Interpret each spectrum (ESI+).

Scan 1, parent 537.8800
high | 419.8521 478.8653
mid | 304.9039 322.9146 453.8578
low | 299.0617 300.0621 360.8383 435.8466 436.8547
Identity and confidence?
Reads as inorganic or metal-containing ion. Elutes at 80.4 min.

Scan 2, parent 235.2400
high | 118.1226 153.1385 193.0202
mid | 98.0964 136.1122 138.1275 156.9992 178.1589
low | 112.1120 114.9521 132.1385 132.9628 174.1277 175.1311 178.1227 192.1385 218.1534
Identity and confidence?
The ion at 118.1226 would be the monomer if this is a proton-bound dimer. Elutes at 80.4 min.

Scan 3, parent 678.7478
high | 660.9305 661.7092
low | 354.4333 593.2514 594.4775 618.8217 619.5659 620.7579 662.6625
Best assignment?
Reads as inorganic or metal-containing ion. This scan alone may not settle the call. Elutes at 80.2 min.

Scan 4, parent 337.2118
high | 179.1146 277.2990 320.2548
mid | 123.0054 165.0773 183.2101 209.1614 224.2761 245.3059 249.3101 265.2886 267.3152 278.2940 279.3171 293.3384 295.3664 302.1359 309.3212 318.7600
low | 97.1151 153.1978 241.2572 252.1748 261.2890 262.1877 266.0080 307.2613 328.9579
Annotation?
Best ion formula, uncertain: C18H29N2O4+. Some main peaks are unassigned, so the spectrum may be mixed. Elutes at 80.3 min.

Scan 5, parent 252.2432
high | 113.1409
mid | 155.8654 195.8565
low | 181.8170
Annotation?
Composition C15H30N3+; not identified further. This scan alone may not settle the call. Some main peaks are unassigned, so the spectrum may be mixed. Elutes at 80.5 min.

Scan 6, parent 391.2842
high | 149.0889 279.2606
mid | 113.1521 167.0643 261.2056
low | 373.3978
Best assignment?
Best ion formula, uncertain: C24H39O4+. Some main peaks are unassigned, so the spectrum may be mixed. Elutes at 80.2 min.

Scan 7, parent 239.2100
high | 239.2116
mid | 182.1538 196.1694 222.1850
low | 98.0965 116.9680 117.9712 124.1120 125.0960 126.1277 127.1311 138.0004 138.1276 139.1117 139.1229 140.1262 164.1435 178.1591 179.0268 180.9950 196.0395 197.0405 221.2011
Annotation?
Ion C14H27N2O+, likely [M+H]+ of C14H26N2O; structure open. Elutes at 80.3 min.
Peak formulas, by exact mass: 98.0965 C6H12N+ (C8H15NO lost) | 124.1120 C8H14N+ (C6H13NO lost) | 125.0960 C8H13O+ (C6H14N2 lost) | 126.1277 C8H16N+ (C6H11NO lost) | 138.1276 C9H16N+ (C5H11NO lost) | 139.1117 C9H15O+ (C5H12N2 lost) | 139.1229 C8H15N2+ (C6H12O lost) | 164.1435 C11H18N+ (C3H9NO lost) | 178.1591 C12H20N+ (C2H7NO lost) | 182.1538 C11H20NO+ (C3H7N lost) | 196.1694 C12H22NO+ (C2H5N lost) | 221.2011 C14H25N2+ (H2O lost) | 222.1850 C14H24NO+ (NH3 lost) | 239.2116 C14H27N2O+ precursor

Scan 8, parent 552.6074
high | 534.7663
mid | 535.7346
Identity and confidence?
Best ion formula, uncertain: C37H78NO+. This scan alone may not settle the call. Elutes at 80.2 min.

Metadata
Source: Homo sapiens
Mass spectrometer: LTQ Orbitrap Velos
Method: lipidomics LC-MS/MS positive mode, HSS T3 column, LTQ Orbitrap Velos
Material: primary human airway epithelial cells
Treatment: mock infection
Time: 36 h
Title: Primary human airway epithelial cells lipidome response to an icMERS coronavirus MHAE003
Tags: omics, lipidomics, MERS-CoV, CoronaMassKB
